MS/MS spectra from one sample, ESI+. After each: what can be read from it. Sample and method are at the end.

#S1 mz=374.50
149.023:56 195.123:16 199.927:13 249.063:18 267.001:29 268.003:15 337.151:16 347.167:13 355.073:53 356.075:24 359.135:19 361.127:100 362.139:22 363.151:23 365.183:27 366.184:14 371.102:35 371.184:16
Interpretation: Reads as siloxane background ion. This scan alone may not settle the call. Estimated probability 0.93. RT 6.5 min.

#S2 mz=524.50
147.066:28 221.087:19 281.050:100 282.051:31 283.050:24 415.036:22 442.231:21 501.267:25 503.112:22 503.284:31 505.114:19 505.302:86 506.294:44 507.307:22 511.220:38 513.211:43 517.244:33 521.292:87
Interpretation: Reads as siloxane background ion. This scan alone may not settle the call. Estimated probability 0.93. RT 6.5 min.

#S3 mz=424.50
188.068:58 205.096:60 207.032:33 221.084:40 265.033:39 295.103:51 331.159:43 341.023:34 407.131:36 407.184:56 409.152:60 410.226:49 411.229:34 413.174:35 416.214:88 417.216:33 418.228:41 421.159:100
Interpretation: Reads as siloxane background ion. This scan alone may not settle the call. Estimated probability 0.93. RT 6.5 min.

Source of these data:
Organism: Homo sapiens
MS platform: TripleTOF 5600+
Clinical group: NASH with hepatocellular carcinoma
Method: SWATH positive mode
Material: serum
Data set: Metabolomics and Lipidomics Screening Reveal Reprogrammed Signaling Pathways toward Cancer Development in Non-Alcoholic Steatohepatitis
Tags: NASH, HCC, Cancer, Metabolomics
Repository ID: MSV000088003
